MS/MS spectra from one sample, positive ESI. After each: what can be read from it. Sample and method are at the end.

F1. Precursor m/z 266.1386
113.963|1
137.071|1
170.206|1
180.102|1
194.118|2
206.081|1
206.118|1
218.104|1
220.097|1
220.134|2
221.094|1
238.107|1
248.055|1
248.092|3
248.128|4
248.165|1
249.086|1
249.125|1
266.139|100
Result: No formula scored well. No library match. RT = 1.1 min

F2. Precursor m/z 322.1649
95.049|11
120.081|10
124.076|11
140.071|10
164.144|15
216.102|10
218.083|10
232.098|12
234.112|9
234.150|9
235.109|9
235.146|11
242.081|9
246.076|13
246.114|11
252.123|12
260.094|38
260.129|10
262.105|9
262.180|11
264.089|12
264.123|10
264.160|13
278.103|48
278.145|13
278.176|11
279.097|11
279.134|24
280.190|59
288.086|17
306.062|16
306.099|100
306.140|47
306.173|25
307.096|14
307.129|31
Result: Small ions: 140.071 C7H10NO2+, 124.076 C7H10NO+, 120.081 C8H10N+, 95.049 C6H7O+. No formula scored well. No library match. RT = 1.9 min

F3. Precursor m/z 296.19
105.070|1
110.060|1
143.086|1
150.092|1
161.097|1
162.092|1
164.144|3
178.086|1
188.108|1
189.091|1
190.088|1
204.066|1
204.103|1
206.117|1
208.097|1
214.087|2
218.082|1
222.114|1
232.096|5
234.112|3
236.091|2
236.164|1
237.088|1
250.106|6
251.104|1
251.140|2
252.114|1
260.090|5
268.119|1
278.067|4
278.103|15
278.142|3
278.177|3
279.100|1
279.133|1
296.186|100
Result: Small ions: 164.144 C11H18N+, 105.070 C8H9+. No formula scored well. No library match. RT = 2.1 min

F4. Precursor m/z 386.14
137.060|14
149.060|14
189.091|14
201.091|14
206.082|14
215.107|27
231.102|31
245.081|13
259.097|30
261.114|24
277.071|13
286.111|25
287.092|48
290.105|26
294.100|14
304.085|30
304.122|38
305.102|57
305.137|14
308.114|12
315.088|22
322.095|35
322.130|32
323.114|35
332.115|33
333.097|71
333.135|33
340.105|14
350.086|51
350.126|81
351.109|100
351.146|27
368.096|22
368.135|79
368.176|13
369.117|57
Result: Likely calcium adduct ion: CaC12H30N2O7S+. Estimated probability 0.68. RT = 2.7 min

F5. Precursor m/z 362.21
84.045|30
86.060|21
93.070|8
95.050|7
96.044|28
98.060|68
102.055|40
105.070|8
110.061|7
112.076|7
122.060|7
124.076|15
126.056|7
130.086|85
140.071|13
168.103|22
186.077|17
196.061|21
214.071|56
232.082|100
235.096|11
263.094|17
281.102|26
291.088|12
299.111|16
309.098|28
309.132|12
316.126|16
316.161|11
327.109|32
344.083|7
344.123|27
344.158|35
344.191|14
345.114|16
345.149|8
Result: Small ions: 168.103 C9H14NO2+, 140.071 C7H10NO2+, 130.086 C6H12NO2+, 126.056 C6H8NO2+, 124.076 C7H10NO+, 122.060 C7H8NO+, 112.076 C6H10NO+, 110.061 C6H8NO+, 105.070 C8H9+, 102.055 C4H8NO2+, 98.060 C5H8NO+, 96.044 C5H6NO+, 95.050 C6H7O+, 93.070 C7H9+, 86.060 C4H8NO+, 84.045 C4H6NO+. Possible markers: 84.045 (glutamate or glutamine fragment). No formula scored well. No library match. RT = 2.9 min

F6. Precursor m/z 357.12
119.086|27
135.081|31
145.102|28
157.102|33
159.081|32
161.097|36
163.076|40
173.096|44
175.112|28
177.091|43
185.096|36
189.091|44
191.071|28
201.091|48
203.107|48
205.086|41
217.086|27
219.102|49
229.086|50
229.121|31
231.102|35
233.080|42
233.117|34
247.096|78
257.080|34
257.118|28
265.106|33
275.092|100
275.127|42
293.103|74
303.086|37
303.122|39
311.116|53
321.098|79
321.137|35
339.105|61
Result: Small ions: 135.081 C9H11O+, 119.086 C9H11+. No formula scored well. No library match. RT = 3.1 min

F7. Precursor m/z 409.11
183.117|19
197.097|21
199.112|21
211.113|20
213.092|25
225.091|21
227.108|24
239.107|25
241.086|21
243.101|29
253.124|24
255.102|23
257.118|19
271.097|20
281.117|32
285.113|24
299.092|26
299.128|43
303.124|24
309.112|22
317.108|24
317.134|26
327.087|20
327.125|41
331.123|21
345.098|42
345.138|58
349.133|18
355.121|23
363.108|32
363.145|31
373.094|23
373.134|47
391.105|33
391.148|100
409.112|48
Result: Likely metal adduct ion. Estimated probability 0.63. RT = 3.3 min

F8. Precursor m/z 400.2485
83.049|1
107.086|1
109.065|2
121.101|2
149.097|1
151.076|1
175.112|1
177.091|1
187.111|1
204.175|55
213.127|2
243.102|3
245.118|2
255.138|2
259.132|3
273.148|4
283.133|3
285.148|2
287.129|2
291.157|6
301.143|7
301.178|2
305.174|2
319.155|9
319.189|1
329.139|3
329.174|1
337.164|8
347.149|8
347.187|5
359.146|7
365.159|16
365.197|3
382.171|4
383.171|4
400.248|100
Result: No formula scored well. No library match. RT = 6.1 min

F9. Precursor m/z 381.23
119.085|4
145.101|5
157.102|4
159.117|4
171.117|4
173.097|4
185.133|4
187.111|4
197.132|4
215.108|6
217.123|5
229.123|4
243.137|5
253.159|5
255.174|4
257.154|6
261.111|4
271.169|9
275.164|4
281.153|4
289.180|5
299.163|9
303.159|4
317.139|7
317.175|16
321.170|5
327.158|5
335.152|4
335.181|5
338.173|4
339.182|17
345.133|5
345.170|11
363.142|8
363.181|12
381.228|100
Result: Small ions: 171.117 C13H15+, 159.117 C12H15+, 119.085 C9H11+. No formula scored well. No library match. RT = 6.5 min

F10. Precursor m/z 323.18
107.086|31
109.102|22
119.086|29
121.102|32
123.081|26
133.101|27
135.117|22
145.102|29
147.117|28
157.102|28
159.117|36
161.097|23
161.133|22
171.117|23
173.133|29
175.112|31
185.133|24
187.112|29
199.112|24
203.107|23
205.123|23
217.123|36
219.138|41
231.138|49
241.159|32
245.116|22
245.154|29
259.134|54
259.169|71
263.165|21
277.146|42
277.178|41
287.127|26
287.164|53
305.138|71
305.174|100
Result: Likely calcium adduct ion: CaC13H33NO3S+. Estimated probability 0.54. RT = 7.0 min

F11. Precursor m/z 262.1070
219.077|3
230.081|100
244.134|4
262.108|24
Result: No formula scored well. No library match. RT = 7.1 min

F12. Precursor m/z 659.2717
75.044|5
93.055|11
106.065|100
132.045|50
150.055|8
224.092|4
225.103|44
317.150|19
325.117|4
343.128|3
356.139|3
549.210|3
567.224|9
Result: Small ions: 106.065 C7H8N+, 93.055 C3H9O3+. No formula scored well. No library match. RT = 7.5 min

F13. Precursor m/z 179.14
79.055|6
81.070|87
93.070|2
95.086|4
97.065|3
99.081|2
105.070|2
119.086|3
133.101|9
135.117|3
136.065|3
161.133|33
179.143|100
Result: Small ions: 133.101 C10H13+. No formula scored well. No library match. RT = 8.3 min

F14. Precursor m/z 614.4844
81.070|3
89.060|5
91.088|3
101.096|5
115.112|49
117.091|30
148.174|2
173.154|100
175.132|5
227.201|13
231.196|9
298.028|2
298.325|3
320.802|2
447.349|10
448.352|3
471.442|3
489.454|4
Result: Small ions: 173.154 C10H21O2+, 117.091 C6H13O2+, 115.112 C7H15O+, 101.096 C6H13O+. No formula scored well. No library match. RT = 10.8 min

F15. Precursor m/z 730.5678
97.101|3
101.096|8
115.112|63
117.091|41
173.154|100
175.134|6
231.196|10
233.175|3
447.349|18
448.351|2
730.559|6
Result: Small ions: 173.154 C10H21O2+, 117.091 C6H13O2+, 115.112 C7H15O+, 101.096 C6H13O+. No formula scored well. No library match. RT = 11.1 min

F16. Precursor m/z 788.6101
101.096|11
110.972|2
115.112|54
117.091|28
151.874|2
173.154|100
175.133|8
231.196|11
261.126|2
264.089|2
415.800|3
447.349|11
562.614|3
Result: Small ions: 173.154 C10H21O2+, 117.091 C6H13O2+, 115.112 C7H15O+, 101.096 C6H13O+. No formula scored well. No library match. RT = 11.3 min

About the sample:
Source given for the study: environmental samples
Instrument: Q Exactive
Study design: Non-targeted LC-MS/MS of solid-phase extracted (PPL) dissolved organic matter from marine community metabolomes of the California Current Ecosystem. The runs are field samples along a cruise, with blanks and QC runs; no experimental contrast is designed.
Material: seawater dissolved organic matter
Method: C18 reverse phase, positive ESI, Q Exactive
Latitude and longitude as deposited: 34.85 N, 121.43 W
Extract: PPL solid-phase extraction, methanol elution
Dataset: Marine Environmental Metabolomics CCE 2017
